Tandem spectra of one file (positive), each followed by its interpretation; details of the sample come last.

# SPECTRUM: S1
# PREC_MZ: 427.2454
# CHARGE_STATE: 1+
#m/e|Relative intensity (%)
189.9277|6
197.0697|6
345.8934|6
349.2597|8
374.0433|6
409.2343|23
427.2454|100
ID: Mass differences fit H2O to 409.2343. Composition C24H36NaO5+; not identified further. This ion alone may not settle the call. Elutes at 10.5 min.

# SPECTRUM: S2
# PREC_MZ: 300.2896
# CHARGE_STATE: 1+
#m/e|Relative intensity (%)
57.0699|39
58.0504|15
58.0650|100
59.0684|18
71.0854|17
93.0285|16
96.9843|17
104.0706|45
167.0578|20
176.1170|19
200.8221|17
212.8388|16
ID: C18H38NO2+; most likely C18H37NO2 as [M+H]+. No structure assigned. This scan alone may not settle the call. (p = 0.77). Elutes at 10.6 min.
Chance of each structure for C18H38NO2 [M]+: laurcetium, CCCCCCCCCCCC[N+](C)(C)CC(=O)OCC: 16%; something else: 84%

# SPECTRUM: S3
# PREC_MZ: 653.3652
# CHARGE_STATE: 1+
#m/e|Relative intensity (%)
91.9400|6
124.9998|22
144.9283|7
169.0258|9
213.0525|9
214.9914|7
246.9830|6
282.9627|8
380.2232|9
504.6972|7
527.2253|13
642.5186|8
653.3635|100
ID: Ion formula probably C31H58O12P+. This scan alone may not settle the call. Elutes at 10.6 min.

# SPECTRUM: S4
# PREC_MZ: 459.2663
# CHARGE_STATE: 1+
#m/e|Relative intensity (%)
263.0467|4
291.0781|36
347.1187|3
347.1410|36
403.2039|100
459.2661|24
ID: Mass differences fit C4H8 to 403.2039. Ion formula probably C27H40O4P+. (p = 0.54). Elutes at 10.6 min.

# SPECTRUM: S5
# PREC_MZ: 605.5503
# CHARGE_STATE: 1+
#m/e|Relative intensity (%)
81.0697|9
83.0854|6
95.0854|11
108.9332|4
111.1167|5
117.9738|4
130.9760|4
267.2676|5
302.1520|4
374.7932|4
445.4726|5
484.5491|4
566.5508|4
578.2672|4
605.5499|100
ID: Ion formula probably C39H73O4+. Elutes at 10.7 min.

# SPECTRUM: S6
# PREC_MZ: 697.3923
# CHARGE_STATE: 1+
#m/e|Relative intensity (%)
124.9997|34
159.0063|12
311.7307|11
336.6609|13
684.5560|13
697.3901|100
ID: Ion formula probably C33H62O13P+. This scan alone may not settle the call. Elutes at 10.7 min.

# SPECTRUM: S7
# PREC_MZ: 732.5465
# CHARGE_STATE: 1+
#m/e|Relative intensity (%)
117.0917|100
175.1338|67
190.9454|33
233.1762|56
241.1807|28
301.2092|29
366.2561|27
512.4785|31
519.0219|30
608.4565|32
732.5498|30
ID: Ion formula probably C36H78NO13+. This scan alone may not settle the call. Elutes at 10.7 min.

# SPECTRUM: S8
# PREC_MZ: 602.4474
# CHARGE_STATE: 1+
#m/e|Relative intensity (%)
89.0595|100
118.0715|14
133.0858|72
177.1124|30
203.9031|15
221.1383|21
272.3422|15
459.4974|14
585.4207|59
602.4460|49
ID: Mass differences fit NH3 to 585.4207. [M+NH4]+ of C29H60O11; best candidate, uncertain: CCCCCCCCCOCCOCCOCCOCCOCCOCCOCCOCCOCCOCCO. Class: Organooxygen compounds. This scan alone may not settle the call. (p = 0.59). Elutes at 10.8 min.
Chance of each structure for C29H60O11 [M+NH4]+: CCCCCCCCCOCCOCCOCCOCCOCCOCCOCCOCCOCCOCCO: 59%; something else: 41%

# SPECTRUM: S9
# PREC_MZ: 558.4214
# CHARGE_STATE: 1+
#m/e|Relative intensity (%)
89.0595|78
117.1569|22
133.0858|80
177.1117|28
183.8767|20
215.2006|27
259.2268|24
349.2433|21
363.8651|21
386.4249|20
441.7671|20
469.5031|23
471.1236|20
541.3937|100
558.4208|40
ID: Mass differences fit NH3 to 541.3937. Ion formula probably C27H60NO10+. (p = 0.53). Elutes at 10.8 min.

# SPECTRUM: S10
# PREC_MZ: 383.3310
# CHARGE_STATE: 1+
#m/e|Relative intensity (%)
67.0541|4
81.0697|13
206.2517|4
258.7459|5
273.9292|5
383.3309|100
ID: Ion formula probably C27H43O+. (p = 0.76). Elutes at 10.9 min.
Chance of each structure for C27H42O [M+H]+: CC(C)CCCC(C)C1CCC2C3C(C=O)=C4C=CCCC4(C)C3CCC12C: 28%; something else: 72%

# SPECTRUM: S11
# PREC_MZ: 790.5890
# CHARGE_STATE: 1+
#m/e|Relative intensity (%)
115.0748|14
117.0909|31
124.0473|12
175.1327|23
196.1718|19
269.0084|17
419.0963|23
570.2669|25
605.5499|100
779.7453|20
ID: Ion formula probably C39H84NO14+. The call may need more than this one scan. Elutes at 11.0 min.

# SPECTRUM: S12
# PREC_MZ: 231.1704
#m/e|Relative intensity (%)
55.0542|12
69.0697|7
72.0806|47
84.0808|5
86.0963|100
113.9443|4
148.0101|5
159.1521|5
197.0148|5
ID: [M+H]+ of C11H22N2O3; a weak lead is H-Ile-Val-OH, CCC(C)C(N)C(=O)NC(C(=O)O)C(C)C or something close to it. Class: Carboxylic acids and derivatives. (p = 0.56). Elutes at 11.0 min.
Chance of each structure for C11H22N2O3 [M+H]+: H-Ile-Val-OH, CCC(C)C(N)C(=O)NC(C(=O)O)C(C)C: 28%; Leucylvaline, CC(C)CC(N)C(=O)NC(C(=O)O)C(C)C: 6%; something else: 66%

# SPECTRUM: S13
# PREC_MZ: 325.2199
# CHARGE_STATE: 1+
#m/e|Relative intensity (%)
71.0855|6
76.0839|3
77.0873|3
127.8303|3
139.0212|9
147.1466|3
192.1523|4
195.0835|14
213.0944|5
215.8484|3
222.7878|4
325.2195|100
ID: Fragments with one fitting formula: 71.0855 C5H11+. Ranked ion formulas (unconfirmed): C19H33O2S+ (47% of fragment height). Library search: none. Elutes at 11.1 min.

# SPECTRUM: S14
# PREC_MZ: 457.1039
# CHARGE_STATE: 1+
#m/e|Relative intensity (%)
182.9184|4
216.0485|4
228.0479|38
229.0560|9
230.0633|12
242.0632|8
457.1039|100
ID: Ion formula probably C26H21N2O2S2+. (p = 0.76). Elutes at 11.1 min.

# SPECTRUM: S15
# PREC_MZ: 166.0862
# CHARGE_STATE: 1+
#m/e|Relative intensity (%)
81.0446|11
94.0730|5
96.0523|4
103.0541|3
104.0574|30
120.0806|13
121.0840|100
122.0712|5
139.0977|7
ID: Mass differences fit CH2O2 to 120.0806. Composition C9H12NO2+; not identified further. Much of the strong signal is not assigned to this ion. Elutes at 11.1 min.

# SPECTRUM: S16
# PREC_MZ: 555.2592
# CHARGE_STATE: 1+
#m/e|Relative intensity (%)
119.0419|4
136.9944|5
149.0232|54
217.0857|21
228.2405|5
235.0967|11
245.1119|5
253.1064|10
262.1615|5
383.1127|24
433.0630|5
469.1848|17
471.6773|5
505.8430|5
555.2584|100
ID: Ion formula probably C31H39O9+. This ion alone may not settle the call. (p = 0.82). Elutes at 11.1 min.

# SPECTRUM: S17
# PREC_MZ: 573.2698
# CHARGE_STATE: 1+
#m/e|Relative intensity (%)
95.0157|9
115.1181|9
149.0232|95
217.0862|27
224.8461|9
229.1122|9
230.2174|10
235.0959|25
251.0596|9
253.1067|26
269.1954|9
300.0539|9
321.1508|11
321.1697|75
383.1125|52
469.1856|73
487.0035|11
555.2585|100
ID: Mass differences fit H2O to 555.2585. Ion formula probably C31H41O10+. (p = 0.85). Elutes at 11.1 min.

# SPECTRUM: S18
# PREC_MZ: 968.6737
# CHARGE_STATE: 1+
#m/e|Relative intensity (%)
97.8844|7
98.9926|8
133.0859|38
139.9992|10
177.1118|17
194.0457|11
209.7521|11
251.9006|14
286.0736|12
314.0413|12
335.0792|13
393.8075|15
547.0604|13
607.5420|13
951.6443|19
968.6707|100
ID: Composition C46H98NO19+; not identified further. This scan alone may not settle the call. Elutes at 11.2 min.

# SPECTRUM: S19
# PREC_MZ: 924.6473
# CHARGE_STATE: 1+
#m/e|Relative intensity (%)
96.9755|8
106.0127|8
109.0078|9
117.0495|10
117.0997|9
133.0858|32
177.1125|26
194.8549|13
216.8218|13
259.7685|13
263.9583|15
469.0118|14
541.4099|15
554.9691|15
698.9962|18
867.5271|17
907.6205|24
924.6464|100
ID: Mass differences fit NH3 to 907.6205. Fragments with one fitting formula: 133.0858 C6H13O3+. Formula: undetermined. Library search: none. Elutes at 11.3 min.

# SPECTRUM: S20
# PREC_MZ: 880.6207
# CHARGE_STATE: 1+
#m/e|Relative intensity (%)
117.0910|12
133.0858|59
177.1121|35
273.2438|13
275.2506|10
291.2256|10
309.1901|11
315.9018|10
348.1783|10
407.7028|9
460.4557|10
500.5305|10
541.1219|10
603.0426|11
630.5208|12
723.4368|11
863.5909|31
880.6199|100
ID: C42H90NO17+; most likely C42H86O17 as [M+NH4]+. No structure assigned. Class: Organooxygen compounds. This scan alone may not settle the call. (p = 0.90). Elutes at 11.3 min.
Chance of each structure for C42H86O17 [M+NH4]+: CCCCCCCCCCOCCOCCOCCOCCOCCOCCOCCOCCOCCOCCOCCOCCOCCOCCOCCOCCO: 28%; something else: 72%

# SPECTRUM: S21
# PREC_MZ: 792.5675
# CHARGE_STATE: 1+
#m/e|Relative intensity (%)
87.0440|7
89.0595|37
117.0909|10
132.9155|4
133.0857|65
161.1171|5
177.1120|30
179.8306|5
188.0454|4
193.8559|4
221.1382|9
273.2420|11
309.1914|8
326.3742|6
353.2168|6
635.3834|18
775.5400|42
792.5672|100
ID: Mass differences fit NH3 to 775.5400. C38H82NO15+; most likely C38H78O15 as [M+NH4]+. No structure assigned. (p = 0.88). Elutes at 11.3 min.
Chance of each structure for C38H78O15 [M+NH4]+: CCCCCCCCCCOCCOCCOCCOCCOCCOCCOCCOCCOCCOCCOCCOCCOCCOCCO: 49%; something else: 51%

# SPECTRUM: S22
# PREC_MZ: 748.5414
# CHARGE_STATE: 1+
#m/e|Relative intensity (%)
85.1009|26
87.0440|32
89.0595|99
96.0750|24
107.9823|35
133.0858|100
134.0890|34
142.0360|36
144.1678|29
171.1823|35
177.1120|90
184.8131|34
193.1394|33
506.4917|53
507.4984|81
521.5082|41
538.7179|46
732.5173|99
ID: Ion formula probably C36H78NO14+. Elutes at 11.3 min.

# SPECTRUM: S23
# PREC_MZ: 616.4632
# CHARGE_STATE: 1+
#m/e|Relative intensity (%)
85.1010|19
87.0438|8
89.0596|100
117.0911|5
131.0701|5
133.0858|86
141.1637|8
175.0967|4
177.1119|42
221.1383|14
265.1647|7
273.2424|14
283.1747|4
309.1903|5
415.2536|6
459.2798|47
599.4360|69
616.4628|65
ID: Mass differences fit NH3 to 599.4360. [M+NH4]+ of C30H62O11; a weak lead is CCCCCCCCCCOCCOCCOCCOCCOCCOCCOCCOCCOCCOCCO or something close to it. Class: Organooxygen compounds. (p = 0.55). Elutes at 11.3 min.
Chance of each structure for C30H62O11 [M+NH4]+: CCCCCCCCCCOCCOCCOCCOCCOCCOCCOCCOCCOCCOCCO: 55%; something else: 45%

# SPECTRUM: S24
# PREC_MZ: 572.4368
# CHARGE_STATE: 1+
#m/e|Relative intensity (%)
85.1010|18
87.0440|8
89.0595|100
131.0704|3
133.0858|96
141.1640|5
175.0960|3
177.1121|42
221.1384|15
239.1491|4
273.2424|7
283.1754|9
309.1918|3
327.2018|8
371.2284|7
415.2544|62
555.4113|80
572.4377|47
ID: [M+NH4]+ of C28H58O10; a weak lead is CCCCCCCCCCOCCOCCOCCOCCOCCOCCOCCOCCOCCO or something close to it. (p = 0.51). Elutes at 11.3 min.
Chance of each structure for C28H58O10 [M+NH4]+: CCCCCCCCCCOCCOCCOCCOCCOCCOCCOCCOCCOCCO: 38%; something else: 62%

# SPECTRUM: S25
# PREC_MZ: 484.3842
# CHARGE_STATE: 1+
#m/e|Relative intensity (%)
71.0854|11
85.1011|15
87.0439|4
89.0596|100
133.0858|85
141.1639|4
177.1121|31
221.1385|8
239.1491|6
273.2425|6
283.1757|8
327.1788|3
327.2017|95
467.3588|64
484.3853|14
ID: [M+NH4]+ of C24H50O8; a weak lead is CCCCCCCCCCOCCOCCOCCOCCOCCOCCOCCO or something close to it. (p = 0.64). Elutes at 11.3 min.
Chance of each structure for C24H50O8 [M+NH4]+: CCCCCCCCCCOCCOCCOCCOCCOCCOCCOCCO: 64%; something else: 36%

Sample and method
MS platform: Orbitrap Fusion Lumos
Study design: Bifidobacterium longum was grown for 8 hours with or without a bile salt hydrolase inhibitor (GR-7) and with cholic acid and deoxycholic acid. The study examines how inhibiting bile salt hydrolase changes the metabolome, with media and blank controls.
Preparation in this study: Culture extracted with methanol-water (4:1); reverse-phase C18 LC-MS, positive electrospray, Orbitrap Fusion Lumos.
Run type: pooled QC
Method: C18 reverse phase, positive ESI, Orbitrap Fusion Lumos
Study: Bile salt hydrolase Inhibitor (GR-7) and Cholic acid (CA)/Deoxycholic Acid (DCA) treated Bifidobacterium Samples
Tags: Bifidobacterium, Bile Acids, GR-7
Repository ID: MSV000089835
